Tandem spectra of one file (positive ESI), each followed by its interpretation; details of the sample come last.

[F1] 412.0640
(332.1056 1.000) C16H18N3O3S+ (loss of SO3)
(412.0643 0.256) C16H18N3O6S2+ precursor
(151.0949 0.223)
(198.0585 0.149)
(333.1104 0.146)
(168.0428 0.122)
(334.1160 0.098)
(100.0724 0.070)
(136.0746 0.064) C8H10NO+
(299.1269 0.060)
(152.0984 0.054)
(394.2373 0.054)
(149.0621 0.047) C6H13O2S+
(87.0470 0.046)
(248.0428 0.044)
(410.1746 0.044)
(300.1484 0.043)
(201.1313 0.041)
(258.9652 0.041)
(334.2148 0.041)
(165.0616 0.040)
(137.0551 0.038)
-> Tentative composition C16H18N3O6S2+. A better scan would help confirm this. Retention time: 134 s.
Ranked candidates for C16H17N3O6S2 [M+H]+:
  COc1c(C)cnc(CS(=O)c2nc3ccc(OS(=O)(=O)O)cc3[nH]2)c1C (in silico) (13%)
  not listed (87%)

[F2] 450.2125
(450.2121 1.000) C23H32NO8+ precursor
(274.1803 0.100) C17H24NO2+ (loss of C6H8O6)
(201.1277 0.024) C14H17O+
(275.1848 0.015)
(199.1114 0.014) C14H15O+
(257.1783 0.013)
(433.2064 0.013)
(256.1706 0.009)
(200.1176 0.009)
(258.1823 0.007) C17H24NO+ (loss of C6H8O7)
(227.1397 0.006) C16H19O+
(276.1883 0.005)
-> C23H32NO8+; most likely C23H31NO8 as [M+H]+. No structure assigned. Retention time: 133 s.
Ranked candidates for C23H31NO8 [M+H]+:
  C[N+]1([O-])CCC23CCCCC2C1Cc1ccc(OC2OC(C(=O)O)C(O)C(O)C2O)cc13 (in silico) (11%)
  CN1CCC23CCCCC2C1C(O)c1ccc(OC2OC(C(=O)O)C(O)C(O)C2O)cc13 (11%)
  not listed (78%)

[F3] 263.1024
(157.0749 1.000) C10H9N2+ (loss of C3H6O4)
(175.0857 0.814) C10H11N2O+ (loss of C3H4O3)
(221.0901 0.659) C11H13N2O3+ (loss of C2H2O)
(263.1024 0.527) C13H15N2O4+ precursor
(203.0795 0.452) C11H11N2O2+ (loss of C2H4O2)
(116.0667 0.341)
(207.0645 0.324) C11H11O4+ (loss of C2H4N2)
(245.0862 0.276)
(130.0477 0.272) C5H8NO3+ (loss of C8H7NO)
(217.0954 0.252) C12H13N2O2+ (loss of CH2O2)
(147.0731 0.228)
(176.0918 0.217)
(246.0974 0.193)
(204.0588 0.179)
(120.0790 0.152) C8H10N+ (loss of C5H5NO4)
(129.0577 0.135)
(158.0592 0.131) C10H8NO+ (loss of C3H7NO3)
(158.0835 0.114)
(132.0379 0.110)
(84.0318 0.107)
(207.0284 0.107)
(237.8998 0.107)
-> C13H15N2O4+; most likely C13H14N2O4 as [M+H]+. No structure assigned. A better scan would help confirm this. Retention time: 135 s.

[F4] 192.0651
(146.0581 1.000) C9H8NO+ (loss of CH2O2)
(174.0547 0.259) C10H8NO2+ (loss of H2O)
(192.0656 0.158) C10H10NO3+ precursor
(168.0517 0.029)
(179.0746 0.029)
(171.0473 0.027)
(133.0670 0.024)
(161.0535 0.024)
(179.0387 0.024)
(167.9805 0.023)
(141.9385 0.021)
(147.0674 0.020)
-> [M+H]+ of C10H9NO3, probably (2-oxo-2,3-dihydro-1H-indol-3-yl)acetic acid, O=C(O)CC1C(O)=Nc2ccccc21. Likely class: Indoles and derivatives. Retention time: 143 s.
Ranked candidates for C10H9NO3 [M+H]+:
  (2-oxo-2,3-dihydro-1H-indol-3-yl)acetic acid, O=C(O)CC1C(O)=Nc2ccccc21 (77%)
  4-hydroxy-1,2-dihydroquinoline-2-carboxylic acid, O=C(O)C1C=C(O)c2ccccc2N1 (3%)
  not listed (20%)

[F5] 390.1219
(390.1223 1.000) C16H24NO8S+ precursor
(214.0892 0.302) C10H16NO2S+ (loss of C6H8O6)
(196.0820 0.059) C6H14NO6+ (loss of C10H10O2S)
(180.0642 0.039) C9H10NO3+
(166.0851 0.031) C9H12NO2+
(215.0936 0.029)
(216.0852 0.021) C9H14NO5+ (loss of C7H10O3S)
(150.0903 0.020) C9H12NO+
(138.0876 0.019)
(139.0739 0.014) C8H11O2+
(375.2165 0.013)
(197.0933 0.010)
(211.0898 0.010)
(192.0678 0.009)
(209.0752 0.009)
(122.0212 0.008)
(309.1784 0.008)
(357.2050 0.008)
(181.0724 0.007)
(281.1505 0.007)
(211.1362 0.006)
(152.0807 0.006)
-> Tentative composition C16H24NO8S+. A better scan would help confirm this. Retention time: 121 s.
Ranked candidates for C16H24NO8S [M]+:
  COc1cc(C=CC(=O)OCC[N+](C)(C)C)cc(OC)c1OS(=O)(=O)O (in silico) (12%)
  not listed (88%)

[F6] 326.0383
(326.0382 1.000) C11H12N5O3S2+ precursor
(308.0263 0.155) C11H10N5O2S2+ (loss of H2O)
(295.0173 0.113)
(279.9942 0.098) C9H6N5O2S2+ (loss of C2H6O)
(261.0281 0.095)
(246.0403 0.094) C10H8N5OS+ (loss of CH4O2S)
(260.0212 0.084) C10H6N5O2S+ (loss of CH6OS)
(233.0377 0.080)
(309.0303 0.044)
(266.0195 0.041)
(279.0274 0.036)
(85.0275 0.028) C4H5O2+
(152.0748 0.027)
(221.0207 0.027) C10H9N2S2+ (loss of CH3N3O3)
(232.0327 0.027)
(150.0516 0.025)
(324.0673 0.025)
(278.0138 0.024) C10H8N5OS2+ (loss of CH4O2)
(281.0345 0.024)
(187.0081 0.023) C5H7N4S2+ (loss of C6H5NO3)
(219.9841 0.023) C5H6N3O3S2+ (loss of C6H6N2)
(252.0003 0.022) C8H6N5OS2+ (loss of C3H6O2)
-> [M+H]+ of C11H11N5O3S2, probably Urothion, CSc1c(C(O)CO)sc2nc3nc(N)[nH]c(=O)c3nc12. Retention time: 124 s.
Ranked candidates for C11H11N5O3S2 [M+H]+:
  Urothion, CSc1c(C(O)CO)sc2nc3nc(N)[nH]c(=O)c3nc12 (73%)
  not listed (27%)

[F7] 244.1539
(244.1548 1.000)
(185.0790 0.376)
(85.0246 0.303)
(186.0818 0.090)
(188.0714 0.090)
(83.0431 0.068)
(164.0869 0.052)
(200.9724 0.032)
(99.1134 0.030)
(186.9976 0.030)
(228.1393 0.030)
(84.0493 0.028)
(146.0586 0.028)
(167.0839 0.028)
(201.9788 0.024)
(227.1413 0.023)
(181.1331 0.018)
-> The ion is C12H22NO4+. Retention time: 118 s.

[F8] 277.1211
(172.0950 1.000) C8H14NO3+ (loss of C3H7NOS)
(259.1096 0.725) C11H19N2O3S+ (loss of H2O)
(130.0834 0.523)
(126.0893 0.399) C7H12NO+ (loss of C4H9NO3S)
(120.0763 0.223)
(173.0985 0.157)
(199.0999 0.141)
(277.1229 0.110)
(181.0855 0.105) C10H13O3+ (loss of CH8N2OS)
(260.1261 0.094)
(254.9744 0.091)
(192.0561 0.080)
(141.9584 0.077) C4NO3S+ (loss of C7H21NO)
(235.1046 0.077)
(171.0371 0.072) C6H7N2O4+ (loss of C5H14S)
(150.9793 0.069) C2H3N2O4S+ (loss of C9H18)
(189.0599 0.069)
(234.0762 0.069) C9H16NO4S+ (loss of C2H5N)
(241.0986 0.069) C11H17N2O2S+ (loss of 2 H2O)
(112.0749 0.066) C6H10NO+ (loss of C5H11NO3S)
(177.0873 0.066) C6H13N2O4+ (loss of C5H8S)
(85.0223 0.063)
-> Tentative composition C11H21N2O4S+. Retention time: 136 s.

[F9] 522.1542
(522.1543 1.000) C23H28N3O9S+ precursor
(346.1213 0.483)
(347.1251 0.105)
(182.0624 0.054) C9H12NOS+
(348.1024 0.033)
(165.0657 0.031) C8H9N2O2+
(313.1404 0.027)
(151.0964 0.018)
(284.1341 0.016)
(349.1067 0.013)
(193.0857 0.013)
(520.1368 0.012)
(344.1125 0.012)
(150.0898 0.011)
-> C23H28N3O9S+; most likely C23H27N3O9S as [M+H]+. No structure assigned. Likely class: Organooxygen compounds. Retention time: 139 s.

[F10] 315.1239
(149.0576 1.000) C9H9O2+ (loss of C9H10O3)
(105.0315 0.169) C7H5O+ benzoyl
(97.0633 0.099) C6H9O+
(150.0628 0.080)
(165.0586 0.080)
(226.0336 0.076)
(252.9097 0.070)
(274.9149 0.067)
(151.1097 0.064) C10H15O+ (loss of C8H4O4)
(236.9568 0.061)
(80.8962 0.057)
(232.9834 0.057)
(211.1461 0.054)
(245.8907 0.054)
(148.9962 0.051)
(274.9868 0.051)
-> [M+H]+ of C18H18O5, probably Diethylene glycol dibenzoate, O=C(OCCOCCOC(=O)c1ccccc1)c1ccccc1. A better scan would help confirm this. Retention time: 113 s.
Ranked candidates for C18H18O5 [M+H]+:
  Diethylene glycol dibenzoate, O=C(OCCOCCOC(=O)c1ccccc1)c1ccccc1 (83%)
  not listed (17%)

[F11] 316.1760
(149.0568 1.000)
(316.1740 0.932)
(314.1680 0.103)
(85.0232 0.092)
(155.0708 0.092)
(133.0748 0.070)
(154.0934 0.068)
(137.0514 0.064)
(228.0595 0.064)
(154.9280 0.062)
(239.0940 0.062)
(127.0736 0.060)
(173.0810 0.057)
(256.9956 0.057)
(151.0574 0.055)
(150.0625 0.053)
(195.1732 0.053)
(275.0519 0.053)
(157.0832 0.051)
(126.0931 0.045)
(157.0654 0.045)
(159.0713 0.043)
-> Tentative composition C15H26NO6+. A better scan would help confirm this. Some main peaks are unassigned, so the spectrum may be mixed. Retention time: 126 s.

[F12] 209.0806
(149.0572 1.000) C9H9O2+ (loss of C2H4O2)
(191.0672 0.287) C11H11O3+ (loss of H2O)
(209.0792 0.240) C11H13O4+ precursor
(123.0407 0.154)
(150.0588 0.125)
(145.0618 0.123)
(163.0774 0.112)
(164.0774 0.107)
(131.0492 0.102) C9H7O+ (loss of C2H6O3)
(188.0177 0.099)
(126.0181 0.089)
(172.9751 0.081)
(191.9540 0.078)
(103.0528 0.073) C8H7+ (loss of C3H6O4)
(99.0399 0.068)
(176.0505 0.068)
(192.1022 0.065)
(202.9886 0.065)
(206.0463 0.065)
(193.1219 0.057)
(117.0670 0.050)
(150.0778 0.044)
-> The ion is C11H13O4+. A better scan would help confirm this. Retention time: 137 s.

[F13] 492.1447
(492.1416 1.000) C22H26N3O8S+ precursor
(316.1134 0.612)
(317.1151 0.176)
(182.0603 0.121)
(166.0353 0.069)
(150.0897 0.041) C9H12NO+
(283.1329 0.036)
(135.0528 0.029) C7H7N2O+
(318.1098 0.027)
(151.0954 0.026) C6H15O4+
(284.1339 0.024)
(490.1562 0.021)
(314.0904 0.020)
(490.1243 0.019)
(183.0646 0.017)
(184.0483 0.015)
(266.1026 0.014)
(489.1124 0.014)
(319.0865 0.014)
(460.1519 0.014)
(269.8756 0.013)
(317.8537 0.013)
-> Tentative composition C22H26N3O8S+. Retention time: 138 s.
Ranked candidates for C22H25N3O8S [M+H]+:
  COc1c(C)cnc(CSc2nc3ccc(OC4OC(C(=O)O)C(O)C(O)C4O)cc3[nH]2)c1C (in silico) (17%)
  not listed (83%)

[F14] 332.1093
(149.0570 1.000)
(314.0963 0.633) C16H16N3O2S+ (loss of H2O)
(330.1928 0.538)
(151.0763 0.334)
(150.0613 0.217)
(123.0782 0.166)
(315.0999 0.155)
(224.0740 0.095) C11H14NO2S+ (loss of C5H4N2O)
(253.1043 0.095)
(271.1185 0.092)
(273.0275 0.090)
(330.1451 0.082)
(152.0721 0.079)
(296.0093 0.076)
(165.0660 0.071) C8H9N2O2+ (loss of C8H9NOS)
(154.0884 0.068)
(168.0993 0.068) C9H14NO2+ (loss of C7H4N2OS)
(194.1297 0.068)
(281.1194 0.068)
(299.1529 0.068)
(139.1088 0.065)
(165.0168 0.062)
-> Tentatively COc1c(C)cnc(CS(=O)c2nc3ccc(O)cc3[nH]2)c1C (C16H17N3O3S, [M+H]+). A better scan would help confirm this. Retention time: 144 s.
Ranked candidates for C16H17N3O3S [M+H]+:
  COc1c(C)cnc(CS(=O)c2nc3ccc(O)cc3[nH]2)c1C (59%)
  not listed (41%)

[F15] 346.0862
(346.0861 1.000) C16H16N3O4S+ precursor
(135.0510 0.236)
(212.0361 0.224) C9H10NO3S+ (loss of C7H6N2O)
(313.1070 0.180)
(312.1012 0.079)
(214.0510 0.040) C9H12NO3S+ (loss of C7H4N2O)
(201.1262 0.030)
(344.2189 0.029)
(213.0520 0.027) C13H9O3+ (loss of C3H7N3OS)
(201.1466 0.025)
(215.0636 0.025) C12H11N2S+ (loss of C4H5NO4)
(229.1414 0.025)
(277.0721 0.023)
(166.0474 0.022) C8H8NO3+ (loss of C8H8N2OS)
(213.0387 0.022)
(314.1024 0.022)
(344.1165 0.021)
(163.0775 0.020)
(294.0911 0.019)
(168.0512 0.018)
(180.9406 0.018)
(327.9976 0.018)
-> C16H16N3O4S+; most likely C16H15N3O4S as [M+H]+. No structure assigned. Likely class: Benzimidazoles. A better scan would help confirm this. Retention time: 133 s.
Ranked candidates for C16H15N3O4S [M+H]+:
  COc1c(C(=O)O)cnc(CSc2nc3ccc(O)cc3[nH]2)c1C (in silico) (17%)
  not listed (83%)

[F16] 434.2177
(434.2176 1.000) C23H32NO7+ precursor
(258.1850 0.225) C17H24NO+ (loss of C6H8O6)
(259.1886 0.041)
(201.1266 0.021) C14H17O+
(199.1106 0.014) C14H15O+
-> Tentatively dextrorphan O-glucuronide, CN1CCC23CCCCC2C1Cc1ccc(OC2OC(C(=O)O)C(O)C(O)C2O)cc13 or a related isomer (C23H31NO7, [M+H]+). Likely class: Morphinans. Retention time: 129 s.
Ranked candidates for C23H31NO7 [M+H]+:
  dextrorphan O-glucuronide, CN1CCC23CCCCC2C1Cc1ccc(OC2OC(C(=O)O)C(O)C(O)C2O)cc13 (68%)
  C[N+]1(C2OC(C(=O)[O-])C(O)C(O)C2O)CCC23CCCCC2C1Cc1ccc(O)cc13 (in silico) (3%)
  not listed (29%)

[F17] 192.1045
(175.0769 1.000) C8H15O2S+ (loss of NH3)
(115.0713 0.150)
(192.1025 0.143) C8H18NO2S+ precursor
(170.0450 0.105)
(179.0567 0.055)
(91.0508 0.041)
(176.0791 0.038)
(161.0409 0.035)
(97.0591 0.029)
(170.2158 0.024)
-> Tentative composition C8H18NO2S+. Retention time: 132 s.

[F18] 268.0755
(181.0417 1.000) C8H9N2OS+ (loss of C3H5NO2)
(268.0749 0.879) C11H14N3O3S+ precursor
(182.0442 0.161)
(183.0378 0.030)
(166.0189 0.026)
(179.0233 0.025)
(88.0356 0.024)
(251.0477 0.021)
-> [M+H]+ of C11H13N3O3S, probably COc1ccc2nc(SCC(N)C(=O)O)[nH]c2c1. Retention time: 90 s.
Ranked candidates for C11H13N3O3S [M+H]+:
  COc1ccc2nc(SCC(N)C(=O)O)[nH]c2c1 (71%)
  not listed (29%)

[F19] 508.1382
(198.0572 1.000)
(151.0973 0.324)
(508.1358 0.265) C22H26N3O9S+ precursor
(311.0889 0.152)
(168.1003 0.146) C9H14NO2+
(199.0573 0.112)
(136.0742 0.094) C8H10NO+
(200.0516 0.065)
(180.0452 0.045) C9H10NOS+
(166.0844 0.037)
(152.0999 0.036)
(165.0118 0.036)
(311.0616 0.031)
(346.9481 0.028)
(490.1248 0.028)
(150.0853 0.026)
(296.9572 0.025)
(159.0224 0.024)
(312.1025 0.022)
(314.0946 0.022)
(325.1124 0.022)
-> Tentative composition C22H26N3O9S+. Retention time: 126 s.
Ranked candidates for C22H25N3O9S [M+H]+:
  COc1c(C)cnc(CS(=O)c2nc3ccc(OC4OC(C(=O)O)C(O)C(O)C4O)cc3[nH]2)c1C (in silico) (14%)
  not listed (86%)

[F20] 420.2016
(420.2018 1.000) C22H30NO7+ precursor
(244.1702 0.149) C16H22NO+ (loss of C6H8O6)
(199.1104 0.046) C14H15O+
(201.1252 0.041) C14H17O+
(245.1736 0.017)
(200.1137 0.011)
(227.1418 0.010) C16H19O+ (loss of C6H11NO6)
(215.1419 0.009) C15H19O+
(130.0453 0.007)
-> Tentatively O=C(O)C1OC(Oc2ccc3c(c2)C24CCCCC2C(C3)NCC4)C(O)C(O)C1O or a related isomer (C22H29NO7, [M+H]+). Likely class: Morphinans. Retention time: 129 s.
Ranked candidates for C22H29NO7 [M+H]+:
  O=C(O)C1OC(Oc2ccc3c(c2)C24CCCCC2C(C3)NCC4)C(O)C(O)C1O (68%)
  O=C(O)C1OC(Oc2ccc3c(c2)C24CCNC(CC2)CC4CC3)C(O)C(O)C1O (4%)
  not listed (28%)

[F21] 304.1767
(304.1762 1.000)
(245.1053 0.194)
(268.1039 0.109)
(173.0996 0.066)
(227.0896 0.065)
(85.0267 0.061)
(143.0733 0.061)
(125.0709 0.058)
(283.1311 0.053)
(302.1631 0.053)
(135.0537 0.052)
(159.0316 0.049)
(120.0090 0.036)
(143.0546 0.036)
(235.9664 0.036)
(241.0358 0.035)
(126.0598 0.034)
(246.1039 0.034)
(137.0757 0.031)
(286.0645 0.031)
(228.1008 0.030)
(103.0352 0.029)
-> Tentative composition C14H26NO6+. A better scan would help confirm this. Retention time: 109 s.

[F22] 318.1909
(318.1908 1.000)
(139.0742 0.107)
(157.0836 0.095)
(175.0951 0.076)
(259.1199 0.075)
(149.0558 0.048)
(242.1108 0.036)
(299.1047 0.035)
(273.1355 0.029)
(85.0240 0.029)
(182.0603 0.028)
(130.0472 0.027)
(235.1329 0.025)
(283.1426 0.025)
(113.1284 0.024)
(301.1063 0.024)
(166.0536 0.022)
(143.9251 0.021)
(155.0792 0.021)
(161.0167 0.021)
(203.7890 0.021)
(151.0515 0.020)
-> Tentative composition C15H28NO6+. A better scan would help confirm this. Retention time: 138 s.

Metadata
Organism or sample type: Homo sapiens
Instrument: maXis
Clinical group: healthy
Material: urine
Title: DrugMetabolism
